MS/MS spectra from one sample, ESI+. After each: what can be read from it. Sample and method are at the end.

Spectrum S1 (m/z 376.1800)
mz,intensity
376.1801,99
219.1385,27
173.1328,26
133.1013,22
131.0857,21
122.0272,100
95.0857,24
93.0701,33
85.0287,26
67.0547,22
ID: Tentative composition C17H30NO6S+. A better scan would help confirm this. Confidence 0.75. Eluted at 2.3 min.
Peak assignments: m/z 67.0547 C5H7+ | m/z 85.0287 C4H5O2+ | m/z 93.0701 C7H9+ | m/z 95.0857 C7H11+ | m/z 122.0272 C3H8NO2S+ | m/z 131.0857 C10H11+ | m/z 133.1013 C10H13+ | m/z 173.1328 C13H17+ | m/z 219.1385 C14H19O2+ loss of C3H11NO4S | m/z 376.1801 C17H30NO6S+ precursor

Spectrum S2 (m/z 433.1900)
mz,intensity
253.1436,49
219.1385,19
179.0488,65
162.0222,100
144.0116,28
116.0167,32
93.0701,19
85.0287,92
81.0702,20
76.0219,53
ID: Low-mass fragments fit 93.0701 C7H9+, 85.0287 C4H5O2+, 81.0702 C6H9+. Ranked ion formulas (unconfirmed): C21H29N4O4S+ (score 0.25, explains 100%). Eluted at 2.4 min.

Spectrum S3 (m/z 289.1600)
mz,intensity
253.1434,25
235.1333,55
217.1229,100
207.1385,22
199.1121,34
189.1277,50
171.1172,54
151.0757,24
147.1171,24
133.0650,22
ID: Low-mass fragments fit 171.1172 C13H15+. Eluted at 2.4 min.

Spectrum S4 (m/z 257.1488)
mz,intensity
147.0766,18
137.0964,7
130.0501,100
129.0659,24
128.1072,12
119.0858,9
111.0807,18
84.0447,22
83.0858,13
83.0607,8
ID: C12H21N2O4+; most likely C12H20N2O4 as [M+H]+. No structure assigned. Class: Carboxylic acids and derivatives. Confidence 0.71. Eluted at 2.4 min.
Peak assignments: m/z 83.0607 C4H7N2+ loss of C8H14O4 | m/z 83.0858 C6H11+ loss of C6H10N2O4 | m/z 84.0447 C4H6NO+ loss of C8H15NO3 | m/z 111.0807 C7H11O+ loss of C5H10N2O3 | m/z 119.0858 C9H11+ loss of C3H10N2O4 | m/z 128.1072 C7H14NO+ loss of C5H7NO3 | m/z 129.0659 C5H9N2O2+ loss of C7H12O2 | m/z 130.0501 C5H8NO3+ loss of C7H13NO | m/z 137.0964 C9H13O+ loss of C3H8N2O3 | m/z 147.0766 C5H11N2O3+ loss of C7H10O
Possible structures for C12H20N2O4 [M+H]+ (probability): N(2)-[(2E)-3-methylhex-2-enoyl]-glutamine, CCCC(C)=CC(=O)NC(CCC(N)=O)C(=O)O 17% | 5-amino-2-(hept-2-enoylamino)-5-oxopentanoic acid, CCCCC=CC(=O)NC(CCC(N)=O)C(=O)O (in silico) 6% | none of these 77%

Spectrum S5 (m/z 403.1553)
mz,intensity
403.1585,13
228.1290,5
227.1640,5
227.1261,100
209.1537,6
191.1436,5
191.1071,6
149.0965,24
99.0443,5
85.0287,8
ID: Tentative composition C16H28NaO10+. Confidence 0.56. Eluted at 2.4 min.
Peak assignments: m/z 85.0287 C4H5O2+ | m/z 99.0443 C5H7O2+ | m/z 149.0965 C10H13O+ | m/z 191.1071 C12H15O2+ | m/z 191.1436 C13H19O+ | m/z 209.1537 C13H21O2+ loss of C3H7NaO8 | m/z 227.1261 C10H20NaO4+ loss of C6H8O6 | m/z 227.1640 C13H23O3+ loss of C3H5NaO7 | m/z 403.1585 C16H28NaO10+ precursor

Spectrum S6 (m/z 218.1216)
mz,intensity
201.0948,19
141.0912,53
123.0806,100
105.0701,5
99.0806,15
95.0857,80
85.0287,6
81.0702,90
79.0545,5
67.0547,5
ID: Tentative composition C10H20NO2S+. Confidence 0.68. Eluted at 2.4 min.
Peak assignments: m/z 67.0547 C5H7+ loss of C5H13NO2S | m/z 79.0545 C6H7+ loss of C4H13NO2S | m/z 81.0702 C6H9+ loss of C4H11NO2S | m/z 85.0287 C4H5O2+ loss of C6H15NS | m/z 95.0857 C7H11+ loss of C3H9NO2S | m/z 99.0806 C6H11O+ loss of C4H9NOS | m/z 105.0701 C8H9+ loss of C2H11NO2S | m/z 123.0806 C8H11O+ loss of C2H9NOS | m/z 141.0912 C8H13O2+ loss of C2H7NS | m/z 201.0948 C10H17O2S+ loss of NH3

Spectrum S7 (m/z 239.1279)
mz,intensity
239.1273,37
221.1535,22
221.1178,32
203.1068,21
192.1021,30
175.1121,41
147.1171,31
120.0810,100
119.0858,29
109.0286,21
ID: Neutral losses: H2O to 221.1178, 2 H2O to 203.1068, CH2O2 + H2O to 175.1121. Low-mass fragments fit 147.1171 C11H15+, 120.0810 C8H10N+, 119.0858 C9H11+, 109.0286 C6H5O2+. Commonly read as 120.0810 (phenylalanine immonium), though other structures fit. Eluted at 2.5 min.

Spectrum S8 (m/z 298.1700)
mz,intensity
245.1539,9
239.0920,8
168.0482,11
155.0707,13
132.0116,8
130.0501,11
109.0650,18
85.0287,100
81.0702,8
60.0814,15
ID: Low-mass fragments fit 109.0650 C7H9O+, 85.0287 C4H5O2+, 81.0702 C6H9+, 60.0814 C3H10N+. Commonly read as 85.0287 (the acylcarnitine marker), though other structures fit. Eluted at 2.5 min.

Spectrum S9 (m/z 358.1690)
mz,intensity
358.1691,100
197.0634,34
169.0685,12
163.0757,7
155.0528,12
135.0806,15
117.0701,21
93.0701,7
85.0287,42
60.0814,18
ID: Ranked ion formulas (unconfirmed): C17H28NO5S+ (score 0.80, explains 98%). If C17H28NO5S+: fragment formulas: 197.0634 C10H13O2S+, 169.0685 C9H13OS+, 163.0757 C10H11O2+, 155.0528 C8H11OS+, 135.0806 C9H11O+, 117.0701 C9H9+, 93.0701 C7H9+, 85.0287 C4H5O2+, 60.0814 C3H10N+. Eluted at 2.5 min.

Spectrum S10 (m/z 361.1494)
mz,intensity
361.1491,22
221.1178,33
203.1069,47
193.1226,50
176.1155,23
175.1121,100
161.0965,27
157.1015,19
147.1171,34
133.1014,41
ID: Tentative composition C16H25O9+. Another ion of the same compound would help confirm this. Confidence 0.85. Eluted at 2.5 min.
Peak assignments: m/z 133.1014 C10H13+ | m/z 147.1171 C11H15+ | m/z 157.1015 C12H13+ | m/z 161.0965 C11H13O+ | m/z 175.1121 C12H15O+ loss of C4H10O8 | m/z 193.1226 C12H17O2+ loss of C4H8O7 | m/z 203.1069 C13H15O2+ loss of C3H10O7 | m/z 221.1178 C13H17O3+ loss of C3H8O6 | m/z 361.1491 C16H25O9+ precursor

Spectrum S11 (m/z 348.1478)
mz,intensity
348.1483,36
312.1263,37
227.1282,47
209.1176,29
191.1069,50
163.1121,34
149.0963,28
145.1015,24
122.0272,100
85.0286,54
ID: C15H26NO6S+; most likely C15H25NO6S as [M+H]+. No structure assigned. Confidence 0.86. Eluted at 2.5 min.
Peak assignments: m/z 85.0286 C4H5O2+ | m/z 122.0272 C3H8NO2S+ | m/z 145.1015 C11H13+ | m/z 149.0963 C10H13O+ loss of C5H13NO5S | m/z 163.1121 C11H15O+ loss of C4H11NO5S | m/z 191.1069 C12H15O2+ loss of C3H11NO4S | m/z 209.1176 C12H17O3+ loss of C3H9NO3S | m/z 227.1282 C12H19O4+ loss of C3H7NO2S | m/z 312.1263 C15H22NO4S+ loss of 2 H2O | m/z 348.1483 C15H26NO6S+ precursor
Possible structures for C15H25NO6S [M+H]+ (probability): NC(CSC(C=CCCCCCCC(=O)O)CC(=O)O)C(=O)O (in silico) 6% | NC(CSC1CC(=O)OC1CCCCCCCC(=O)O)C(=O)O (in silico) 4% | none of these 90%

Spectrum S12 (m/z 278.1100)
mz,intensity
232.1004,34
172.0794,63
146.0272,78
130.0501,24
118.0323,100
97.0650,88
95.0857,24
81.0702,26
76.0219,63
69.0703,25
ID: Low-mass fragments fit 130.0501 C5H8NO3+, 97.0650 C6H9O+, 95.0857 C7H11+, 81.0702 C6H9+, 69.0703 C5H9+. Eluted at 2.5 min.

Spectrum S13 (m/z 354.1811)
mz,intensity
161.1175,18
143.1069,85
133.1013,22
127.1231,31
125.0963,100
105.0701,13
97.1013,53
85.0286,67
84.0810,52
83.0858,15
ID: Ranked ion formulas (unconfirmed): C20H24N3O3+ (score 0.71, explains 94%). If right, neutral C20H23N3O3, [M+H]+. If C20H24N3O3+: fragment formulas: 161.1175 C8H17O3+, 143.1069 C8H15O2+, 133.1013 C10H13+, 127.1231 C7H15N2+, 125.0963 C8H13O+, 105.0701 C8H9+, 97.1013 C7H13+, 85.0286 C4H5O2+, 84.0810 C5H10N+, 83.0858 C6H11+. Eluted at 2.5 min.

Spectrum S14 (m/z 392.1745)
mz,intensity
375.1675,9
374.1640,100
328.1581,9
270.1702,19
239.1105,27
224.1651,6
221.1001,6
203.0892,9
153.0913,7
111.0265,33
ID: Tentative composition C17H30NO7S+. Another ion of the same compound would help confirm this. Confidence 0.64. Eluted at 2.5 min.
Peak assignments: m/z 111.0265 C6H7S+ | m/z 153.0913 C9H13O2+ | m/z 203.0892 C13H15S+ loss of C4H15NO7 | m/z 224.1651 C13H22NO2+ loss of C4H8O5S | m/z 239.1105 C13H19O2S+ loss of C4H11NO5 | m/z 270.1702 C14H24NO4+ loss of C3H6O3S | m/z 328.1581 C16H26NO4S+ loss of CH2O2 + H2O | m/z 374.1640 C17H28NO6S+ loss of H2O

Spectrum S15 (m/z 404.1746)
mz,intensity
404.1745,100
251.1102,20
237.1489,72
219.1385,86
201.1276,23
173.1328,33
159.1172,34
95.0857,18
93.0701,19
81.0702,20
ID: C18H30NO7S+; most likely C18H29NO7S as [M+H]+. No structure assigned. Confidence 0.76. Eluted at 2.6 min.
Peak assignments: m/z 81.0702 C6H9+ | m/z 93.0701 C7H9+ | m/z 95.0857 C7H11+ | m/z 159.1172 C12H15+ | m/z 173.1328 C13H17+ | m/z 201.1276 C14H17O+ | m/z 219.1385 C14H19O2+ loss of C4H11NO5S | m/z 237.1489 C14H21O3+ loss of C4H9NO4S | m/z 251.1102 C14H19O2S+ loss of C4H11NO5 | m/z 404.1745 C18H30NO7S+ precursor

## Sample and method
Species: Homo sapiens
Instrument: Q Exactive
Clinical group: healthy
Material: urine
Method: C18 positive ESI, Q Exactive
Extract: methanol
Dataset: Amerindians UrbanizationGradient
Accession: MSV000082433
